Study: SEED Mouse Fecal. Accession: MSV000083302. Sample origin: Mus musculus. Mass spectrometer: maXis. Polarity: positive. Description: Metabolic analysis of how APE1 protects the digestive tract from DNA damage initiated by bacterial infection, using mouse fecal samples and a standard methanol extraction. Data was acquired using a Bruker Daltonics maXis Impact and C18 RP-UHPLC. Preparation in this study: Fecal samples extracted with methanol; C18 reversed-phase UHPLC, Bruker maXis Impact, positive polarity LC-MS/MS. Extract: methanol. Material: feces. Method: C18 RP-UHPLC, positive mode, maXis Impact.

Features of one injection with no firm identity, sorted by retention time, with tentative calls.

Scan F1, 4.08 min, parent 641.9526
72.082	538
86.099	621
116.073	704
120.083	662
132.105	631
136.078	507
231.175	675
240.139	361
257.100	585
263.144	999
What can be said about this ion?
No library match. Formula: undetermined. Small ions: 116.073 C5H10NO2+, 86.099 C5H12N+, 72.082 C4H10N+. Often a marker: 86.099 (leucine or isoleucine immonium); isomers are possible.

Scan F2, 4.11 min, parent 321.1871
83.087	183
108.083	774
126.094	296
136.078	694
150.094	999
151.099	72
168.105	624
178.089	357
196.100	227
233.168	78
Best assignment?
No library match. Ranked ion formulas (unconfirmed): C14H29N2O4S+ (83% of fragment height). Small ions: 126.094 C7H12NO+, 108.083 C7H10N+, 83.087 C6H11+.

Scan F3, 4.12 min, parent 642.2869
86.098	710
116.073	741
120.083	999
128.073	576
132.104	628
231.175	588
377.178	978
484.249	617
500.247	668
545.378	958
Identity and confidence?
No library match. Formula: undetermined. Small ions: 132.104 C6H14NO2+, 86.098 C5H12N+. Often a marker: 86.098 (leucine or isoleucine immonium); isomers are possible.

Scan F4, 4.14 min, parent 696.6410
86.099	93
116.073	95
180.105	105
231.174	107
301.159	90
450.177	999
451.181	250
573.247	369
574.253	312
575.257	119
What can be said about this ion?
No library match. Formula: undetermined. Small ions: 116.073 C5H10NO2+, 86.099 C5H12N+.

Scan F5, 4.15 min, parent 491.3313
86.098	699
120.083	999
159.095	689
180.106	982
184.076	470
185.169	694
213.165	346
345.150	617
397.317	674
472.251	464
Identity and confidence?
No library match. Formula: undetermined. Small ions: 86.098 C5H12N+.

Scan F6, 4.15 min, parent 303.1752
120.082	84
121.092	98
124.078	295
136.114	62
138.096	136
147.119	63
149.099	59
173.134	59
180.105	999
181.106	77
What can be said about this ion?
Tentative composition C17H23N2O3+. This scan alone may not settle the call. Much of the strong signal is not assigned to this ion.

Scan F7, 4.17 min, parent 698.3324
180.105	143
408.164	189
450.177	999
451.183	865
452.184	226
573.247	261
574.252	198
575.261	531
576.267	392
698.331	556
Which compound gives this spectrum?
Tentative composition C35H48N5O8S+. This scan alone may not settle the call.
Assigned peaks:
  180.105 C7H18NO2S+
  698.331 C35H48N5O8S+ precursor

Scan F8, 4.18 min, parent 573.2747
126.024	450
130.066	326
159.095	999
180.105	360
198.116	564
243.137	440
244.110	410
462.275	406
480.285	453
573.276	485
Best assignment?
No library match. Ranked ion formulas (unconfirmed): C31H42ClN2O6+ (96% of fragment height).

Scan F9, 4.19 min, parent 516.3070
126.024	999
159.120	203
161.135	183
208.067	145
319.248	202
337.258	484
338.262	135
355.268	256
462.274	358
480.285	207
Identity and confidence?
[M+H]+ of C26H45NO7S; probably taurohyocholic acid, CC(CCC(=O)NCCS(=O)(=O)O)C1CCC2C3C(O)C(O)C4CC(O)CCC4(C)C3CCC12C or a near isomer. Class: Steroids and steroid derivatives. This scan alone may not settle the call.
Assigned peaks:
  126.024 C2H8NO3S+
  159.120 C9H19S+
  208.067 C7H14NO4S+
  462.274 C26H40NO4S+ (loss of 3 H2O)
  480.285 C26H42NO5S+ (loss of 2 H2O)
Candidates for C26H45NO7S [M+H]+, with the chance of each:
  taurohyocholic acid, CC(CCC(=O)NCCS(=O)(=O)O)C1CCC2C3C(O)C(O)C4CC(O)CCC4(C)C3CCC12C: 0.36
  CC(CCC(=O)NCCS(=O)(=O)O)C1CCC2C3(O)CCC4CC(O)CCC4(C)C3CC(O)C12C: 0.07
  other: 0.57

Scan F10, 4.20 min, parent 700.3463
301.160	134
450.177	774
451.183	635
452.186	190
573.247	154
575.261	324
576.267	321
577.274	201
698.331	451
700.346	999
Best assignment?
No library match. Ranked ion formulas (unconfirmed): C42H48F2NO6+ (100% of fragment height); C34H55NO12P+ (100% of fragment height). If right, neutral C42H47F2NO6, [M+H]+. If C42H48F2NO6+: main product ions: 575.261 C35H37F2O5+, 573.247 C35H35F2O5+.

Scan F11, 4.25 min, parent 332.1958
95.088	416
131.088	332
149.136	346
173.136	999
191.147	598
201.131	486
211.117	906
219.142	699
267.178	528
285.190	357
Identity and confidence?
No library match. Formula: undetermined. Small ions: 95.088 C7H11+.

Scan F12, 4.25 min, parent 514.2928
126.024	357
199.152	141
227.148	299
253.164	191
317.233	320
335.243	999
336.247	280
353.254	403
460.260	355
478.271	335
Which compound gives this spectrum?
[M+H]+ of C26H43NO7S; a weak lead is 7-oxo-taurodeoxycholate, CC(CCC(=O)NCCS(=O)(=O)O)C1CCC2C3C(=O)CC4CC(O)CCC4(C)C3CC(O)C12C or something close to it.
Assigned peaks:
  126.024 C2H8NO3S+
  199.152 C12H23S+
  227.148 C13H23OS+
Candidates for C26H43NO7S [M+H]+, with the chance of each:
  7-oxo-taurodeoxycholate, CC(CCC(=O)NCCS(=O)(=O)O)C1CCC2C3C(=O)CC4CC(O)CCC4(C)C3CC(O)C12C: 0.25
  CC(CCC(=O)NCCS(=O)(=O)O)C1CCC23C4C(CC(O)C12C)C1(C)CCC(O)CC1CC43O: 0.07
  CC(CCC(=O)NCCS(=O)(=O)O)C1CCC2C3C(=O)C(O)C4CC(O)CCC4(C)C3CCC12C (in silico): 0.03
  other: 0.65

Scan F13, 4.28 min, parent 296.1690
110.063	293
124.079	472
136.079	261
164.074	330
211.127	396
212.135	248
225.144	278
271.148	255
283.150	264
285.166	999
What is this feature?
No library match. Formula: undetermined.

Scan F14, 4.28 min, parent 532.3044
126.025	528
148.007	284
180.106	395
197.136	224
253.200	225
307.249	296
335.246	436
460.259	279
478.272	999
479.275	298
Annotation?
Tentative composition C26H47NO8P+.
Assigned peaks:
  307.249 C16H35O5+
  460.259 C26H39NO4P+ (loss of H8O4)
  478.272 C26H41NO5P+ (loss of 3 H2O)

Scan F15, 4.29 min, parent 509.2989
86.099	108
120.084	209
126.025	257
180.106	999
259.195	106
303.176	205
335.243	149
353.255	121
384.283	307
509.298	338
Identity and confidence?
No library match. Formula: undetermined. Small ions: 86.099 C5H12N+.

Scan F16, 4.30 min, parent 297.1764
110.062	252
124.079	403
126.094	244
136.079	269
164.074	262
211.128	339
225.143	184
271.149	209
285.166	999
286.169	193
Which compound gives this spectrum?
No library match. Formula: undetermined. Small ions: 110.062 C6H8NO+.

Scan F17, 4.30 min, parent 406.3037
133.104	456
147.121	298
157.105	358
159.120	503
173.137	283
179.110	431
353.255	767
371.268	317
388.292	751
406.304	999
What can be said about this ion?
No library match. Ranked ion formulas (unconfirmed): C21H44NO4S+ (83% of fragment height). Mass differences fit H2O to 388.292, H2O + NH3 to 371.268.

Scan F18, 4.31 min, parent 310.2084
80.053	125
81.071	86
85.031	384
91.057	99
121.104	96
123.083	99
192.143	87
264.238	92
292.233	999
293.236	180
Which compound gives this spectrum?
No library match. Formula: undetermined. Small ions: 85.031 C4H5O2+, 81.071 C6H9+.

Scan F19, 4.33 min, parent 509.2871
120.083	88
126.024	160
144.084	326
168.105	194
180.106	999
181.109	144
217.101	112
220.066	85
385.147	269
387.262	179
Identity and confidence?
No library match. Formula: undetermined.

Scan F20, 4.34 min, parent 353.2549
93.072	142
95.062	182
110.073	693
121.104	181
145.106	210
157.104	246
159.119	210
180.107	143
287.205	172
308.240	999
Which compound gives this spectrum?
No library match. Formula: undetermined. Small ions: 95.062 C5H7N2+, 93.072 C7H9+.

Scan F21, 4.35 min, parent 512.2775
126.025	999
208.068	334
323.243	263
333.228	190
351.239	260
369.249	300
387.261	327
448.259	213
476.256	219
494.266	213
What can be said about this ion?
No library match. Formula: undetermined. Mass differences fit H2O to 494.266, 2 H2O to 476.256, CH2O2 + H2O to 448.259.

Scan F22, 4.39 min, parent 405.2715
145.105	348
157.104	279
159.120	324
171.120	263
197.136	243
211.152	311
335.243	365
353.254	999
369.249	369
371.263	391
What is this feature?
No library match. Formula: undetermined. Mass differences fit 2 H2O to 369.249.

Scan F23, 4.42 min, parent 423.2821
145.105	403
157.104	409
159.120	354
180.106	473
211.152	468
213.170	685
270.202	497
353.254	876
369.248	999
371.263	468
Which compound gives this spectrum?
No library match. Formula: undetermined. Mass differences fit 3 H2O to 369.248.

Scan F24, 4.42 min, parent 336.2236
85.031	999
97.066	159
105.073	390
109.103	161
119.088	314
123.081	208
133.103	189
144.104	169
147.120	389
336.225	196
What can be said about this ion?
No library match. Formula: undetermined. Small ions: 144.104 C7H14NO2+, 109.103 C8H13+.

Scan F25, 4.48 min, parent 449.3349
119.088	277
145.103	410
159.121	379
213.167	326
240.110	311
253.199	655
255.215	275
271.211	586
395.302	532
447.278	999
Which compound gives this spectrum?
Tentative composition C26H45N2O4+. This ion alone may not settle the call. Much of the strong signal is not assigned to this ion.

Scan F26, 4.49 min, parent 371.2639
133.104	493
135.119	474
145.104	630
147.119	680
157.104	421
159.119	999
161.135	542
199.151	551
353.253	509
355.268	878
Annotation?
Tentative composition C24H35O3+.
Assigned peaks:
  135.119 C10H15+
  147.119 C11H15+
  159.119 C12H15+
  199.151 C15H19+
  353.253 C24H33O2+ (loss of H2O)

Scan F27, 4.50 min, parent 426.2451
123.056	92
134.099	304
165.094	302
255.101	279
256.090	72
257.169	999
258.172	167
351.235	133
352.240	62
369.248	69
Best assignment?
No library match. Ranked ion formulas (unconfirmed): C21H36N3O4S+ (92% of fragment height).

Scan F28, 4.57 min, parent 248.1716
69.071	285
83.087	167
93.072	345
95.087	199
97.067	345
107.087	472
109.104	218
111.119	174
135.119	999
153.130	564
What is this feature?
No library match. Ranked ion formulas (unconfirmed): C12H26NO2S+ (87% of fragment height). Small ions: 83.087 C6H11+, 69.071 C5H9+.

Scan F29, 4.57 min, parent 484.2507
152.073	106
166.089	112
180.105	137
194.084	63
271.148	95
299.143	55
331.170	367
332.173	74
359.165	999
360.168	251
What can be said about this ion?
Tentative composition C26H34N3O6+.
Assigned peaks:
  152.073 C8H10NO2+
  166.089 C9H12NO2+
  180.105 C10H14NO2+
  299.143 C17H19N2O3+

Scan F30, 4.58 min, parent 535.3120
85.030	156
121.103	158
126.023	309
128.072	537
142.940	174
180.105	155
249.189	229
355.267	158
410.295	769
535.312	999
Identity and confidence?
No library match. Formula: undetermined. Small ions: 121.103 C9H13+, 85.030 C4H5O2+.
